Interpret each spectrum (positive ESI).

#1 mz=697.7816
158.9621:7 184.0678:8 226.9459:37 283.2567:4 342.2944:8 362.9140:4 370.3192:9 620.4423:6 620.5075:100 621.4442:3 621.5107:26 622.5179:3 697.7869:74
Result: Likely inorganic or metal-containing ion. Estimated probability 0.80. RT 605 s.

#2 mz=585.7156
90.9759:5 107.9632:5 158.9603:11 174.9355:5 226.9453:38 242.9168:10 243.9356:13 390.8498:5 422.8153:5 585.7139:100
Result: Likely inorganic or metal-containing ion. Estimated probability 0.80. RT 597 s.

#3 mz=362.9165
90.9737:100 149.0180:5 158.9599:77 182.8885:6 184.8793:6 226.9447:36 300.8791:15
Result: Likely inorganic or metal-containing ion. Estimated probability 0.80. RT 585 s.

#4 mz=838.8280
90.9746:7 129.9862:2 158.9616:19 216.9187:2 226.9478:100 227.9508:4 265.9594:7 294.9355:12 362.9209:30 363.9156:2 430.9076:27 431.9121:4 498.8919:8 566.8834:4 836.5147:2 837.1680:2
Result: Likely salt cluster ion: C9H8O17F12P2Na7+. Estimated probability 0.76. RT 666 s.

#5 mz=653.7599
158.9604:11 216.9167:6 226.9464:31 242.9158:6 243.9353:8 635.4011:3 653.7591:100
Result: Likely inorganic or metal-containing ion. Estimated probability 0.80. RT 614 s.

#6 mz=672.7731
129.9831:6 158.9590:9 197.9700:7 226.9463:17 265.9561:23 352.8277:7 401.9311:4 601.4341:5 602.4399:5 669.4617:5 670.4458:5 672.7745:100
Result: Likely inorganic or metal-containing ion. Estimated probability 0.80. RT 627 s.

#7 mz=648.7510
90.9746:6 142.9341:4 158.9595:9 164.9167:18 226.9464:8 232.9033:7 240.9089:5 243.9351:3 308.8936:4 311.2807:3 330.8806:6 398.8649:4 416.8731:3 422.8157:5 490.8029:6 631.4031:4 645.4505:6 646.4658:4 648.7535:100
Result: Likely inorganic or metal-containing ion. Estimated probability 0.65. RT 597 s.

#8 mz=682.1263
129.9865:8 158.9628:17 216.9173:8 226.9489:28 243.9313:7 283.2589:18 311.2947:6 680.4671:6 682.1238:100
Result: Likely inorganic or metal-containing ion. Estimated probability 0.65. RT 670 s.

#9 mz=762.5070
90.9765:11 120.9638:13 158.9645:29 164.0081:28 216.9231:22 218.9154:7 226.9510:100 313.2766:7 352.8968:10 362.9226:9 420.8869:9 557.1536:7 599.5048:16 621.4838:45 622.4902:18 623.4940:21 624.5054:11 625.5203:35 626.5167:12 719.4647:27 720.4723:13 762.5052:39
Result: Ion formula probably C41H74NNaO8P+. Estimated probability 0.88. RT 730 s.
Annotated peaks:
  164.0081: C2H8NNaO4P+
  599.5048: C39H67O4+ (C2H7NNaO4P lost)
  621.4838: C39H66NaO4+ (C2H8NO4P lost)
  719.4647: C39H69NaO8P+ (C2H5N lost)
  720.4723: C39H70NaO8P+•
  762.5052: C41H74NNaO8P+ (precursor)

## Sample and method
Organism or sample type: Mus musculus
MS platform: impact
Preparation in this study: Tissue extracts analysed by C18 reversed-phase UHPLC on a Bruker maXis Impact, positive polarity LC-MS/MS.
Sample: treatment: Candida colonization; method: C18 RP-UHPLC positive maXis Impact; material: vagina
Repository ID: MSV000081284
